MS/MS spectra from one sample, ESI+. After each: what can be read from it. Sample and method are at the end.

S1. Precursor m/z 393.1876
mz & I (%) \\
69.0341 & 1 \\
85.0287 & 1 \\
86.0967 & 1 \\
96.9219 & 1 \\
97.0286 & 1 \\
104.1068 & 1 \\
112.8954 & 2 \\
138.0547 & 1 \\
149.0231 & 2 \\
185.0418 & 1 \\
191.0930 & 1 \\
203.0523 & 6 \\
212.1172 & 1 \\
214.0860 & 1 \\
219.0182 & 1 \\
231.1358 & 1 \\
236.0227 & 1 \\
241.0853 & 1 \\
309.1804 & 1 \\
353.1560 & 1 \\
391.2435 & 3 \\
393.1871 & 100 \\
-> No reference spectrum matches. Formula: undetermined. Mass differences fit C6H10O5 to 231.1358. Low-mass fragments fit 149.0231 C8H5O3+, 138.0547 C7H8NO2+, 104.1068 C5H14NO+, 97.0286 C5H5O2+, 86.0967 C5H12N+, 85.0287 C4H5O2+. It comes off at 1.3 min.

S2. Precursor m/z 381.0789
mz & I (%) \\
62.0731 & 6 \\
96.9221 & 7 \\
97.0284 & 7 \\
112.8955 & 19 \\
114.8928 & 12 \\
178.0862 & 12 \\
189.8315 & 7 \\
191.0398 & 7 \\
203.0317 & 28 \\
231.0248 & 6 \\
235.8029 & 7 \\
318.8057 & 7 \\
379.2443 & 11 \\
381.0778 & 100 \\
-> Ion formula probably C15H18NaO10+. A better scan would help confirm this. It comes off at 1.7 min.

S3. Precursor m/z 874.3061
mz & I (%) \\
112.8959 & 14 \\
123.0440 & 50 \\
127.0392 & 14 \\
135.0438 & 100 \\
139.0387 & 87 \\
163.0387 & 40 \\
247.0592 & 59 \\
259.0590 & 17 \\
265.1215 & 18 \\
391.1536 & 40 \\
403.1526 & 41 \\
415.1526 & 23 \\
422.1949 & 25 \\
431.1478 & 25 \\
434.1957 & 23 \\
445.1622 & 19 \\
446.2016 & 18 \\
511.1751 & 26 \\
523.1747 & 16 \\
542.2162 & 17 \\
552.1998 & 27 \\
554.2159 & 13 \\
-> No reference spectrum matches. Formula: undetermined. Low-mass fragments fit 139.0387 C7H7O3+, 127.0392 C6H7O3+, 123.0440 C7H7O2+. It comes off at 1.3 min.

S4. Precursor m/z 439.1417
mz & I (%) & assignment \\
85.0288 & 2 & C4H5O2+ \\
150.0546 & 3 &  \\
203.0524 & 2 & C6H12NaO6+ \\
270.0754 & 6 &  \\
277.0889 & 27 & C9H18NaO8+ \\
278.0927 & 2 &  \\
361.0406 & 1 &  \\
365.9777 & 1 &  \\
390.9583 & 12 &  \\
394.9884 & 1 &  \\
422.1237 & 1 &  \\
437.2132 & 2 &  \\
439.1430 & 100 & C15H28NaO13+ precursor \\
-> Ion formula probably C15H28NaO13+. This spectrum alone may not be enough to confirm it. Confidence 0.78. It comes off at 1.0 min.

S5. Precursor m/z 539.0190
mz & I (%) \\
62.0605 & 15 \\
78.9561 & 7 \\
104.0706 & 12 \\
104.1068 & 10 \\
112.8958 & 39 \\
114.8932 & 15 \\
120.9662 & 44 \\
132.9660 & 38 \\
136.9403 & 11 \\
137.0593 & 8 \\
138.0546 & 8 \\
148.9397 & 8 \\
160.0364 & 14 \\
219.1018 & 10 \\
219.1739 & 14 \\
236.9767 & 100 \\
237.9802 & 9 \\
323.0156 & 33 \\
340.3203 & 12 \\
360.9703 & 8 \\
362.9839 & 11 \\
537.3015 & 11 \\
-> Likely inorganic or metal-containing ion. Confidence 0.80. It comes off at 1.5 min.

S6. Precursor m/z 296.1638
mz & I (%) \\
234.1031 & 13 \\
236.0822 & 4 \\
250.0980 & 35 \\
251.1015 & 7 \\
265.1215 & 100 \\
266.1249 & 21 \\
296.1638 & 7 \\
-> Composition C19H22NO2+; not identified further. It comes off at 1.5 min.

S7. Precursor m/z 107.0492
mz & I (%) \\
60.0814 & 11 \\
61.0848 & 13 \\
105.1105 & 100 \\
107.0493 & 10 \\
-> Ion formula probably C7H7O+. May be an in-source fragment. Some main peaks are unassigned, so the spectrum may be mixed. It comes off at 1.2 min.

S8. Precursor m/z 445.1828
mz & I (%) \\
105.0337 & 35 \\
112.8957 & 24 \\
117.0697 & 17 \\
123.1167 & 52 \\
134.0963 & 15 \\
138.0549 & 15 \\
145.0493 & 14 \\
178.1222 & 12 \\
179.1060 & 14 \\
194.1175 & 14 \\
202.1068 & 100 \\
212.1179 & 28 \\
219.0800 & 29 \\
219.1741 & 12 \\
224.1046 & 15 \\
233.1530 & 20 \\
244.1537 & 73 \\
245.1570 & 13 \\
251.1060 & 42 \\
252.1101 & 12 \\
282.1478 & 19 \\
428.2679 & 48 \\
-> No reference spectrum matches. Formula: undetermined. Low-mass fragments fit 138.0549 C7H8NO2+, 134.0963 C9H12N+, 123.1167 C9H15+, 117.0697 C9H9+. It comes off at 1.4 min.

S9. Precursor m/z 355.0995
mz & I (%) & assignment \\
61.0288 & 12 & C2H5O2+ \\
69.0341 & 20 & C4H5O+ \\
73.0287 & 12 & C3H5O2+ \\
85.0288 & 71 & C4H5O2+ \\
97.0287 & 33 & C5H5O2+ \\
98.9754 & 10 &  \\
112.8955 & 10 &  \\
127.0389 & 23 & C6H7O3+ \\
158.9963 & 14 &  \\
170.9960 & 19 &  \\
185.0422 & 16 & C6H10NaO5+ \\
192.0392 & 99 & C8H9NaO4+• \\
192.9999 & 13 &  \\
193.0466 & 47 & C8H10NaO4+ \\
203.0527 & 11 & C6H12NaO6+ \\
236.0226 & 17 &  \\
287.0544 & 10 &  \\
303.0498 & 29 &  \\
312.1582 & 16 &  \\
324.0807 & 15 &  \\
353.2281 & 23 &  \\
355.0997 & 100 & C14H20NaO9+ precursor \\
-> C14H20NaO9+; most likely C14H20O9 as [M+Na]+. No structure assigned. Confidence 0.77. It comes off at 1.1 min.

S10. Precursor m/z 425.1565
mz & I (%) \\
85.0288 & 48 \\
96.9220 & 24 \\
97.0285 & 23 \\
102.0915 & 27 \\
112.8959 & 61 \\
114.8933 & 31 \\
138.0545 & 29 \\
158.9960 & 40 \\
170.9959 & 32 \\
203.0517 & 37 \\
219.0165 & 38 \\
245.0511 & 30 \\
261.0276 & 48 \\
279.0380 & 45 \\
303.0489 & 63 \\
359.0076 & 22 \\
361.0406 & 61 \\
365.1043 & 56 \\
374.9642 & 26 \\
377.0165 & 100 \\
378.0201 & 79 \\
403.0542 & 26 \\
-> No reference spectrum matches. Formula: undetermined. Low-mass fragments fit 102.0915 C5H12NO+, 97.0285 C5H5O2+, 85.0288 C4H5O2+. It comes off at 1.8 min.

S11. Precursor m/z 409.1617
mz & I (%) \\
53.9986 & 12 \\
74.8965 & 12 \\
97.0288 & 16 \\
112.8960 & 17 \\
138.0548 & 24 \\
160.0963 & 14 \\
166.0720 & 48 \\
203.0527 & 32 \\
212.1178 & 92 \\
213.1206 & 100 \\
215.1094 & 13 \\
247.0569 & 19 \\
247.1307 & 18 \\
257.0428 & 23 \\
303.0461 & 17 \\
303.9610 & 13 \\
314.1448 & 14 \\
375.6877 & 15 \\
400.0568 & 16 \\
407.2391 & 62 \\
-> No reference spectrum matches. Formula: undetermined. Low-mass fragments fit 138.0548 C7H8NO2+, 97.0288 C5H5O2+. It comes off at 1.4 min.

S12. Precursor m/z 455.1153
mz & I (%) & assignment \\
69.0341 & 21 & C4H5O+ \\
85.0288 & 53 & C4H5O2+ \\
97.0287 & 25 & C5H5O2+ \\
112.8956 & 63 &  \\
114.8933 & 20 &  \\
121.0648 & 100 & C8H9O+ \\
123.0440 & 19 & C7H7O2+ \\
127.0388 & 26 & C6H7O3+ \\
160.0366 & 66 &  \\
185.0441 & 26 & C8H9O5+ \\
236.1638 & 19 &  \\
245.0499 & 25 & C6H13O10+ \\
275.0728 & 27 &  \\
275.1611 & 44 &  \\
301.1391 & 19 &  \\
303.0480 & 20 & C13H12NaO7+ \\
323.1103 & 46 & C14H20NaO7+ \\
325.0307 & 26 &  \\
333.0787 & 55 & C11H18NaO10+ \\
404.9743 & 29 &  \\
413.2627 & 46 &  \\
453.2120 & 17 &  \\
-> Ion formula probably C18H24NaO12+. Confidence 0.71. It comes off at 1.1 min.

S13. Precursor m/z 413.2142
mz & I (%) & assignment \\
61.0290 & 3 & C2H5O2+ \\
69.0339 & 3 & C4H5O+ \\
71.0495 & 2 & C4H7O+ \\
73.0288 & 2 & C3H5O2+ \\
85.0288 & 10 & C4H5O2+ \\
86.0604 & 2 &  \\
97.0286 & 5 & C5H5O2+ \\
104.0708 & 2 &  \\
118.0862 & 3 &  \\
127.0386 & 4 & C6H7O3+ \\
139.0388 & 2 & C7H7O3+ \\
160.0368 & 4 &  \\
203.0527 & 5 & C6H12NaO6+ \\
219.0175 & 2 &  \\
245.0488 & 4 &  \\
246.0517 & 2 &  \\
301.1407 & 3 &  \\
303.0487 & 7 &  \\
377.0175 & 2 &  \\
411.1259 & 2 &  \\
411.1981 & 24 &  \\
413.2138 & 100 & C19H34NaO8+ precursor \\
-> Ion formula probably C19H34NaO8+. Confidence 0.81. It comes off at 1.1 min.

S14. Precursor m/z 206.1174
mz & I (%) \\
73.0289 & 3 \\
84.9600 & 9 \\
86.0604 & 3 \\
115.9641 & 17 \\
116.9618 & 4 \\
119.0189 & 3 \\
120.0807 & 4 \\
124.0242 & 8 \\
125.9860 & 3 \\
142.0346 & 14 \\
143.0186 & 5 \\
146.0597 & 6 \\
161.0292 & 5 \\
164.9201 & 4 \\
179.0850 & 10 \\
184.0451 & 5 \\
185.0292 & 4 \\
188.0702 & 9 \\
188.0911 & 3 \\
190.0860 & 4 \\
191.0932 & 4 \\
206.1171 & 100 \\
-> Ion formula probably C12H16NO2+. This spectrum alone may not be enough to confirm it. It comes off at 1.0 min.

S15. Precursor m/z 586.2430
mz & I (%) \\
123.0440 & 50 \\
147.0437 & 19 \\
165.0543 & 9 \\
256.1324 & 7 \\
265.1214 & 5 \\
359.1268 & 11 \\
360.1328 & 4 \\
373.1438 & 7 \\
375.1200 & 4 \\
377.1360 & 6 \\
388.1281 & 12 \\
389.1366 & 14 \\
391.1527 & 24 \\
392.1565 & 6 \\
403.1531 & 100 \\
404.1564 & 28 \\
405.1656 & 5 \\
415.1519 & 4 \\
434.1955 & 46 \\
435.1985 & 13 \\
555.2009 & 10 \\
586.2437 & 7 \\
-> C34H36NO8+; most likely C34H35NO8 as [M+H]+. No structure assigned. It comes off at 1.3 min.

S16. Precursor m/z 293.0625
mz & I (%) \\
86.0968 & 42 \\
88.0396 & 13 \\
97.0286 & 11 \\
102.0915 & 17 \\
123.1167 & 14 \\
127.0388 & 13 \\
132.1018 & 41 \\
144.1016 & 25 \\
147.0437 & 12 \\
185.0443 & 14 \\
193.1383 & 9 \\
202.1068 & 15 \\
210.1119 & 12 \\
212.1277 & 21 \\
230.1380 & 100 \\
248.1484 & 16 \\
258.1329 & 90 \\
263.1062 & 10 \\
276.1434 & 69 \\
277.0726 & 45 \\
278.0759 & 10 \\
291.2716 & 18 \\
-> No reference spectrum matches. Formula: undetermined. Low-mass fragments fit 144.1016 C7H14NO2+, 132.1018 C6H14NO2+, 127.0388 C6H7O3+, 97.0286 C5H5O2+, 88.0396 C3H6NO2+, 86.0968 C5H12N+. It comes off at 1.4 min.

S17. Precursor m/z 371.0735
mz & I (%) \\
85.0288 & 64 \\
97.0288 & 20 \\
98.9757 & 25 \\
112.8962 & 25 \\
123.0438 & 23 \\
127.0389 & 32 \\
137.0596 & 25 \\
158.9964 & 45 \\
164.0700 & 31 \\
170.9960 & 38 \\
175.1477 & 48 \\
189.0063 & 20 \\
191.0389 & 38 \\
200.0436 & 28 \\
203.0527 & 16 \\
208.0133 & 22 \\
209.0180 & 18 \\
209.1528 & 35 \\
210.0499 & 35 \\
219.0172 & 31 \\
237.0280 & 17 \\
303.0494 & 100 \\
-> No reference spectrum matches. Formula: undetermined. Low-mass fragments fit 127.0389 C6H7O3+, 123.0438 C7H7O2+, 97.0288 C5H5O2+, 85.0288 C4H5O2+. It comes off at 1.2 min.

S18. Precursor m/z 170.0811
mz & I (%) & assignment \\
84.0448 & 6 & C4H6NO+ (loss of C4H6O2) \\
130.0497 & 9 & C5H8NO3+ (loss of C3H4) \\
134.0598 & 12 & C8H8NO+ (loss of 2 H2O) \\
152.0703 & 100 & C8H10NO2+ (loss of H2O) \\
153.0738 & 10 &  \\
170.0808 & 27 & C8H12NO3+ precursor \\
-> [M+H]+ of C8H11NO3, probably pyridoxine, Cc1ncc(CO)c(CO)c1O. Confidence 0.77. It comes off at 1.5 min.
Candidates for C8H11NO3 [M+H]+, with the chance of each: pyridoxine, Cc1ncc(CO)c(CO)c1O 0.77; something else 0.23

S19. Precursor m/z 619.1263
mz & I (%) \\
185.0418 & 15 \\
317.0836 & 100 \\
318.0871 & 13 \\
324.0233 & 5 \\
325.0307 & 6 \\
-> Composition C26H28NaO16+; not identified further. It comes off at 1.1 min.

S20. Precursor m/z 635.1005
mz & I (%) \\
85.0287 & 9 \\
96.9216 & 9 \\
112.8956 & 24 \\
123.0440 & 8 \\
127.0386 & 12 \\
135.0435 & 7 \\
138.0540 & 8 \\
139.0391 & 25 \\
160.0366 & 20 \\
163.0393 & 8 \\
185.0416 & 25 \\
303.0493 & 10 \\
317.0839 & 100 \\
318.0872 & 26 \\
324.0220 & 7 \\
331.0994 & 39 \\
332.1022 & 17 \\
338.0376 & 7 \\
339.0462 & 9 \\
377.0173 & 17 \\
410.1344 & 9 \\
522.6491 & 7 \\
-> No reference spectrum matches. Formula: undetermined. Low-mass fragments fit 139.0391 C7H7O3+, 123.0440 C7H7O2+, 85.0287 C4H5O2+. It comes off at 1.0 min.

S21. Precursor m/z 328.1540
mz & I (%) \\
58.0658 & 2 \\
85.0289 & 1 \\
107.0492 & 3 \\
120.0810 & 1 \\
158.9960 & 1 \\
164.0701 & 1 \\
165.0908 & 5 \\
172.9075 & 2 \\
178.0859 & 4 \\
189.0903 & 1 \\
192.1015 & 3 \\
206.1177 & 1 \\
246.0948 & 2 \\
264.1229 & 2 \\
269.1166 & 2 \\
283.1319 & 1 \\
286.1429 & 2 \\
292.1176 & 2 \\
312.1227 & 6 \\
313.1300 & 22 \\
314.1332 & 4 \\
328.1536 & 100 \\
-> C19H22NO4+; most likely C19H21NO4 as [M+H]+. No structure assigned. It comes off at 1.8 min.

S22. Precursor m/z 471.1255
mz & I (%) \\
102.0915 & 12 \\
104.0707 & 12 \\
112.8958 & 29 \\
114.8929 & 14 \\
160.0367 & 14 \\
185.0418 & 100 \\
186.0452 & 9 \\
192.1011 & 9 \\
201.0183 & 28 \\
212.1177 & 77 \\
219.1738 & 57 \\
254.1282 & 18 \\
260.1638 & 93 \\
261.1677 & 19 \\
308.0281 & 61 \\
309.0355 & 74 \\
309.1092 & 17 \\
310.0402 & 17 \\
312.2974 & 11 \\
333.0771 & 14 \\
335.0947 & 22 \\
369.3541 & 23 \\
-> C22H24NaO10+; most likely C22H24O10 as [M+Na]+. No structure assigned. It comes off at 1.5 min.

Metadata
Species: Nelumbo nucifera
Acquired on: Q Exactive
Study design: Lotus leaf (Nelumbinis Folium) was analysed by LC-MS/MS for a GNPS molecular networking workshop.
Run details: material: leaf; method: Q Exactive
Title: Workshop molecular network
Accession: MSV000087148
